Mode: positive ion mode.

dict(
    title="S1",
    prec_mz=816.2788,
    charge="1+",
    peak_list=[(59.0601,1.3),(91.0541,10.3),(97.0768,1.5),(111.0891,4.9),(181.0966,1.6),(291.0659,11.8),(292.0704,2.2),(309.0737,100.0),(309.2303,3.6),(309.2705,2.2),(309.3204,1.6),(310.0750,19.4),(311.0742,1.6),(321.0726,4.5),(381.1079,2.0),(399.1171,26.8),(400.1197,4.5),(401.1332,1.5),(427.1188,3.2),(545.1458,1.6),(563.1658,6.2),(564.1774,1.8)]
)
Tentatively O=C(Cc1ccccc1)Oc1c(OC(=O)Cc2ccccc2)c(-c2ccc(O)cc2)c(OC(=O)Cc2ccccc2)c(OC(=O)Cc2ccccc2)c1-c1ccc(O)cc1 (C50H38O10, [M+NH4]+). Estimated probability 0.50. It comes off at 42.2 min.
Peak assignments: 321.0726 C19H13O5+ | 309.0737 C18H13O5+ | 91.0541 C7H7+
Ranked candidates for C50H38O10 [M+NH4]+: O=C(Cc1ccccc1)Oc1c(OC(=O)Cc2ccccc2)c(-c2ccc(O)cc2)c(OC(=O)Cc2ccccc2)c(OC(=O)Cc2ccccc2)c1-c1ccc(O)cc1 (0.50) | other (0.50)

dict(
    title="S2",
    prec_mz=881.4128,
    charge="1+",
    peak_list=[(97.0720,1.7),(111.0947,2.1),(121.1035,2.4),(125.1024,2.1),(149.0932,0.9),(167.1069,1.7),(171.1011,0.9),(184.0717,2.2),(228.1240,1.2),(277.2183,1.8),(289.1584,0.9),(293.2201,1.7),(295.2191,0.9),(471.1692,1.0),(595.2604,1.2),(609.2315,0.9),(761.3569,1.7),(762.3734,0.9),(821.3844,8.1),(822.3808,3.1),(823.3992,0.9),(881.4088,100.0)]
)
C42H66NaO18+; most likely C42H66O18 as [M+Na]+. No structure assigned. Likely class: Carboxylic acids and derivatives. Another ion of the same compound would help confirm this. Estimated probability 0.83. It comes off at 40.1 min.
Peak assignments: 881.4088 C42H66NaO18+ (precursor) | 823.3992 C40H64NaO16+ | 821.3844 C40H62NaO16+ | 595.2604 C26H43O15+ | 184.0717 C9H12O4+• | 171.1011 C9H15O3+ | 167.1069 C10H15O2+ | 149.0932 C8H14NaO+

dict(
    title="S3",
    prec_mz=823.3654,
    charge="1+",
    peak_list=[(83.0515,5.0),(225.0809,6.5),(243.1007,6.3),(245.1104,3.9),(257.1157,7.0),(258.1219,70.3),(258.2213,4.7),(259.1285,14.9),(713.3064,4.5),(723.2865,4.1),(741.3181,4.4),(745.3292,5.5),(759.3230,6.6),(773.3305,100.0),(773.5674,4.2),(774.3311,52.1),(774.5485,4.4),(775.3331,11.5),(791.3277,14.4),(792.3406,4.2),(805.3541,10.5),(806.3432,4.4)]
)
Tentative composition C43H55N2O14+. Likely class: Naphthofurans. Estimated probability 0.57. It comes off at 39.0 min.
Peak assignments: 805.3541 C43H53N2O13+ | 774.3311 C42H50N2O12+• | 745.3292 C41H49N2O11+ | 723.2865 C41H43N2O10+ | 713.3064 C40H45N2O10+ | 259.1285 C11H19N2O5+ | 258.2213 C18H28N+ | 258.1219 C16H18O3+• | 257.1157 C16H17O3+ | 243.1007 C15H15O3+
Ranked candidates for C43H54N2O14 [M+H]+: Tolypomycin Y, COC1C=COC2(C)Oc3c(C)c(O)c4c(c3C2=O)C(=NC2CCC(O)OC2C)C=C(NC(=O)C(C)=CC(=O)C2CC2C(O)C(C)C(O)C(C)C(OC(C)=O)C1C)C4=O (0.38) | COC1C=COC2(C)Oc3c(C)c(O)c4c(c3C2=O)C(=O)C(N2CCC(C(=O)O)CC2)=C(NC(=O)C(C)=CC=CC(C)C(O)C(C)C(O)C(C)C(OC(C)=O)C1C)C4=O (0.05) | other (0.57)

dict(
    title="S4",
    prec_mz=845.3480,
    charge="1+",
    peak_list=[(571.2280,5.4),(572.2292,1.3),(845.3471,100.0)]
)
Tentatively COC(=O)C(C)=C1C(=O)C(O)C2(C)C3=C(CCC(C(=O)OC)(C4=CC5=C(CC(C(=O)OC)C6=C(C)C7=C(C)C8CC8C7(C)C(O)C6=O)C6CC6C5(C)C(O)C4=O)C13)C1CC12 or a related isomer (C48H54O12, [M+Na]+). Estimated probability 0.51. It comes off at 39.1 min.
Ranked candidates for C48H54O12 [M+Na]+: COC(=O)C(C)=C1C(=O)C(O)C2(C)C3=C(CCC(C(=O)OC)(C4=CC5=C(CC(C)(C(=O)OC)C6=CC7=C(C)C8CC8C7(C)C(O)C6=O)C6CC6C5(C)C(O)C4=O)C13)C1CC12 (0.30) | COC(=O)C(C)=C1C(=O)C(O)C2(C)C3=C(CCC(C(=O)OC)(C4=CC5=C(CC(C(=O)OC)C6=C(C)C7=C(C)C8CC8C7(C)C(O)C6=O)C6CC6C5(C)C(O)C4=O)C13)C1CC12 (0.29) | other (0.41)

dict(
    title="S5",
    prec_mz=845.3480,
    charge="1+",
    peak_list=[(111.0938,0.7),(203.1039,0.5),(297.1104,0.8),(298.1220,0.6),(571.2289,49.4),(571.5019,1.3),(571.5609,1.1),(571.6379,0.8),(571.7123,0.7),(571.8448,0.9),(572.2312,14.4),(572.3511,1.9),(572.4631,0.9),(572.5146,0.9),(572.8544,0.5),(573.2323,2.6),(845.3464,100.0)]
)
Tentatively COC(=O)C(C)=C1C(=O)C(O)C2(C)C3=C(CCC(C(=O)OC)(C4=CC5=C(CC(C(=O)OC)C6=C(C)C7=C(C)C8CC8C7(C)C(O)C6=O)C6CC6C5(C)C(O)C4=O)C13)C1CC12 or a related isomer (C48H54O12, [M+Na]+). Estimated probability 0.51. It comes off at 35.8 min.
Ranked candidates for C48H54O12 [M+Na]+: COC(=O)C(C)=C1C(=O)C(O)C2(C)C3=C(CCC(C(=O)OC)(C4=CC5=C(CC(C)(C(=O)OC)C6=CC7=C(C)C8CC8C7(C)C(O)C6=O)C6CC6C5(C)C(O)C4=O)C13)C1CC12 (0.30) | COC(=O)C(C)=C1C(=O)C(O)C2(C)C3=C(CCC(C(=O)OC)(C4=CC5=C(CC(C(=O)OC)C6=C(C)C7=C(C)C8CC8C7(C)C(O)C6=O)C6CC6C5(C)C(O)C4=O)C13)C1CC12 (0.29) | other (0.41)

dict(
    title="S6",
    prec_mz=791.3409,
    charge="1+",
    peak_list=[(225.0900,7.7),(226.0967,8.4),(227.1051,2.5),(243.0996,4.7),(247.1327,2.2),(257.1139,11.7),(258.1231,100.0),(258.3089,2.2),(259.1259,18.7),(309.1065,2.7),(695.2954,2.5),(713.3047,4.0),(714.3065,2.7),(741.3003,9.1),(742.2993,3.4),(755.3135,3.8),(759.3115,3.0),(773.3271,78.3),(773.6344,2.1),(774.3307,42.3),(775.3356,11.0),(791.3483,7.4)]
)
Tentative composition C47H51O11+. A better scan would help confirm this. Estimated probability 0.74. It comes off at 38.9 min.
Peak assignments: 774.3307 C47H50O10+• | 773.3271 C47H49O10+ | 741.3003 C46H45O9+ | 713.3047 C45H45O8+ | 258.1231 C16H18O3+• | 243.0996 C15H15O3+

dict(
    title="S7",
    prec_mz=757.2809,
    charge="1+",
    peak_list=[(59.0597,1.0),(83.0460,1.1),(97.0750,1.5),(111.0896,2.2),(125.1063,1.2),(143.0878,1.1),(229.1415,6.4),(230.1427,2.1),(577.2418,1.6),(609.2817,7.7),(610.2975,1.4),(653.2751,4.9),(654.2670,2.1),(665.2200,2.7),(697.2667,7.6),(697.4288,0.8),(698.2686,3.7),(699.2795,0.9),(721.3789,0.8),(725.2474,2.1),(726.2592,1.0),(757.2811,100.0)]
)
Fragments with one fitting formula: 125.1063 C7H13N2+, 59.0597 C2H7N2+. Candidate ion formulas, none certain: C28H50N2NaO20+ 0.29. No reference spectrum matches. It comes off at 35.1 min.

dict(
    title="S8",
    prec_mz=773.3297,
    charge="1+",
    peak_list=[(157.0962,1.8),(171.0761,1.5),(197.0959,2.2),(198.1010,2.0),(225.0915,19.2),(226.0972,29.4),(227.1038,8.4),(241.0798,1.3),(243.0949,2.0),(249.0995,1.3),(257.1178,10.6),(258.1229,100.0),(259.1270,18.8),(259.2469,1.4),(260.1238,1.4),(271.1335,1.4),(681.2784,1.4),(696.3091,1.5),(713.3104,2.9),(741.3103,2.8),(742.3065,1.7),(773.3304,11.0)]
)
Tentative composition C47H49O10+. Another ion of the same compound would help confirm this. Estimated probability 0.70. It comes off at 39.0 min.
Peak assignments: 773.3304 C47H49O10+ (precursor) | 258.1229 C16H18O3+• | 257.1178 C16H17O3+ | 227.1038 C15H15O2+ | 226.0972 C15H14O2+•

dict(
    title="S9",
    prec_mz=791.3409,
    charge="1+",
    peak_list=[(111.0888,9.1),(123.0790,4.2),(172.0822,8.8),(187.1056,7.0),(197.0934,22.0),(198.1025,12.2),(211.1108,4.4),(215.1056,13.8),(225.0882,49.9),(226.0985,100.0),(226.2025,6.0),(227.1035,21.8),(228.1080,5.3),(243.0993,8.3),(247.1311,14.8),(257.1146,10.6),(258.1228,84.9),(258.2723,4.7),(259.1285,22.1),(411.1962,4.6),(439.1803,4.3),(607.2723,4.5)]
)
Tentative composition C47H51O11+. Estimated probability 0.75. It comes off at 34.0 min.
Peak assignments: 258.1228 C16H18O3+• | 257.1146 C16H17O3+ | 247.1311 C15H19O3+ | 243.0993 C15H15O3+ | 226.0985 C15H14O2+• | 215.1056 C14H15O2+ | 211.1108 C15H15O+ | 198.1025 C14H14O+• | 123.0790 C8H11O+
Ranked candidates for C47H52O12 [M+H-H2O]+: COC(=O)C(C)=C1C(=O)C(O)C2C3=C(CCC(C(=O)OC)(C4=CC5=C(CC(C)(C(=O)OC)C6=CC7=C(C)C8CC8C7(C)C(O)C6=O)C6CC6C5(C)C(O)C4=O)C13)C1CC12 (0.13) | other (0.87)

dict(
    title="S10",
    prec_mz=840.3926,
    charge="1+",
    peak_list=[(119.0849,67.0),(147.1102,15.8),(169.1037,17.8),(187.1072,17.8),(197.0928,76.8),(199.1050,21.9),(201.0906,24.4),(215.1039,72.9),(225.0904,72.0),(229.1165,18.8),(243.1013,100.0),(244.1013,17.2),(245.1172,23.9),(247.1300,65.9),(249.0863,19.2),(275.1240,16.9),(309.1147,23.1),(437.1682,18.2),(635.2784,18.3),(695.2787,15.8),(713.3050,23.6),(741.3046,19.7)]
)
C48H58NO12+; most likely C48H54O12 as [M+NH4]+. No structure assigned. Another ion of the same compound would help confirm this. Estimated probability 0.73. It comes off at 36.0 min.
Peak assignments: 741.3046 C46H45O9+ | 713.3050 C45H45O8+ | 695.2787 C41H43O10+ | 635.2784 C36H43O10+ | 437.1682 C21H27NO9+• | 309.1147 C12H21O9+ | 247.1300 C15H19O3+ | 245.1172 C15H17O3+ | 244.1013 C7H18NO8+ | 243.1013 C15H15O3+ | 215.1039 C14H15O2+ | 201.0906 C13H13O2+ | 119.0849 C9H11+

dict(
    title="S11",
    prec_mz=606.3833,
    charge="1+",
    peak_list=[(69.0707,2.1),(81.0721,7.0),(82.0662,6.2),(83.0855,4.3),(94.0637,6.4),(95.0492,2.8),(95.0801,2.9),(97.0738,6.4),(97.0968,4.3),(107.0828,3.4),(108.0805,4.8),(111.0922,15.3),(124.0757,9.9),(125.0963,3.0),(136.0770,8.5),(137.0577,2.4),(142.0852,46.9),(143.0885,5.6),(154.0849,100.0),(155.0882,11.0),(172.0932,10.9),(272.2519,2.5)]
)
Fragments with one fitting formula: 124.0757 C7H10NO+, 111.0922 C6H11N2+. No formula scored well. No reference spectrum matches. It comes off at 39.8 min.

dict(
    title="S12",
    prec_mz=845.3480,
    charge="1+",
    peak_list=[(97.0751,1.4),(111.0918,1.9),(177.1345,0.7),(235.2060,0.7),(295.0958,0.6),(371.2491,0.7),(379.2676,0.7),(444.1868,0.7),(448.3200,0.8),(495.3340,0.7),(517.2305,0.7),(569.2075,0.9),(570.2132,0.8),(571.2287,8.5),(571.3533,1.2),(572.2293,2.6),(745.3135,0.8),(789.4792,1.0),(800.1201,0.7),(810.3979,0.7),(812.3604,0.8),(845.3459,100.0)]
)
C48H54NaO12+; most likely C48H54O12 as [M+Na]+. No structure assigned. A better scan would help confirm this. Estimated probability 0.73. It comes off at 38.7 min.
Peak assignments: 845.3459 C48H54NaO12+ (precursor) | 569.2075 C32H34NaO8+ | 517.2305 C33H34NaO4+ | 379.2676 C19H39O7+ | 295.0958 C18H15O4+ | 235.2060 C16H27O+
Ranked candidates for C48H54O12 [M+Na]+: COC(=O)C(C)=C1C(=O)C(O)C2(C)C3=C(CCC(C(=O)OC)(C4=CC5=C(CC(C)(C(=O)OC)C6=CC7=C(C)C8CC8C7(C)C(O)C6=O)C6CC6C5(C)C(O)C4=O)C13)C1CC12 (0.29) | COC(=O)C(C)=C1C(=O)C(O)C2(C)C3=C(CCC(C(=O)OC)(C4=CC5=C(CC(C(=O)OC)C6=C(C)C7=C(C)C8CC8C7(C)C(O)C6=O)C6CC6C5(C)C(O)C4=O)C13)C1CC12 (0.21) | other (0.50)

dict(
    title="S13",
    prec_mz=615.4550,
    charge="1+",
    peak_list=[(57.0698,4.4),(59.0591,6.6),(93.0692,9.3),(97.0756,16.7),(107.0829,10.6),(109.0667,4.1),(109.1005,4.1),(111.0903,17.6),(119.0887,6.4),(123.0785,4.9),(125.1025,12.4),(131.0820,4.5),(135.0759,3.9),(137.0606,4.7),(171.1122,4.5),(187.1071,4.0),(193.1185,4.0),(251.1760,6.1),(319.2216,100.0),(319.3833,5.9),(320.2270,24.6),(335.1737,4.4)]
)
Fragments with one fitting formula: 97.0756 C5H9N2+, 93.0692 C7H9+, 59.0591 C2H7N2+. No formula scored well. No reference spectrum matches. It comes off at 36.4 min.

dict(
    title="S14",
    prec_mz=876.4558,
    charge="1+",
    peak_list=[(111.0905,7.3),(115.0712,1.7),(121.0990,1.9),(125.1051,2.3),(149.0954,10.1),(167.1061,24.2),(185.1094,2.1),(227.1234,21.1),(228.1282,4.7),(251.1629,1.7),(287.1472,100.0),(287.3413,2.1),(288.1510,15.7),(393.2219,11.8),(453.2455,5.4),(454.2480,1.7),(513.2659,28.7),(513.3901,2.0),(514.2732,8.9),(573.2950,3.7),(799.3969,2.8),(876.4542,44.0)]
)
C42H70NO18+; most likely C42H66O18 as [M+NH4]+. No structure assigned. A better scan would help confirm this. Estimated probability 0.83. It comes off at 40.1 min.
Peak assignments: 876.4542 C42H70NO18+ (precursor) | 513.2659 C26H41O10+ | 453.2455 C24H37O8+ | 393.2219 C29H29O+ | 287.1472 C14H23O6+ | 167.1061 C10H15O2+ | 149.0954 C10H13O+

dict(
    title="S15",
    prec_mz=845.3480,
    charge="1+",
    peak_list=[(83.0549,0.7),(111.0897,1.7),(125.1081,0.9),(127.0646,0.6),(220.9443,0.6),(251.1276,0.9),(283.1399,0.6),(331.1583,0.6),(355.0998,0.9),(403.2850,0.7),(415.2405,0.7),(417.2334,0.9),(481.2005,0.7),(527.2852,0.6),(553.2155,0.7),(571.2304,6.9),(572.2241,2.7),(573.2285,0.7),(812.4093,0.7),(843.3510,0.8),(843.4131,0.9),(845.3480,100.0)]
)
C48H54NaO12+; most likely C48H54O12 as [M+Na]+. No structure assigned. A better scan would help confirm this. Estimated probability 0.73. It comes off at 37.3 min.
Peak assignments: 845.3480 C48H54NaO12+ (precursor) | 527.2852 C27H43O10+ | 417.2334 C17H37O11+ | 403.2850 C25H39O4+ | 331.1583 C12H27O10+ | 251.1276 C14H19O4+
Ranked candidates for C48H54O12 [M+Na]+: COC(=O)C(C)=C1C(=O)C(O)C2(C)C3=C(CCC(C(=O)OC)(C4=CC5=C(CC(C)(C(=O)OC)C6=CC7=C(C)C8CC8C7(C)C(O)C6=O)C6CC6C5(C)C(O)C4=O)C13)C1CC12 (0.29) | COC(=O)C(C)=C1C(=O)C(O)C2(C)C3=C(CCC(C(=O)OC)(C4=CC5=C(CC(C(=O)OC)C6=C(C)C7=C(C)C8CC8C7(C)C(O)C6=O)C6CC6C5(C)C(O)C4=O)C13)C1CC12 (0.21) | other (0.50)

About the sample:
Organism: Sarcandra hainanensis
Mass spectrometer: 6520B Q-TOF LC/MS
Preparation in this study: Plant extract analysed by UPLC-MS/MS on an Agilent 6520B Q-TOF in positive mode, with separate acquisitions for precursor ranges 200-400, 400-600 and 600-1000.
Study design: UPLC-MS/MS profiling of a Sarcandra hainanensis plant extract to discover lindenane sesquiterpenoids. Runs differ only by the precursor m/z range acquired; there is no comparison between experimental groups.
Material: plant extract
Title: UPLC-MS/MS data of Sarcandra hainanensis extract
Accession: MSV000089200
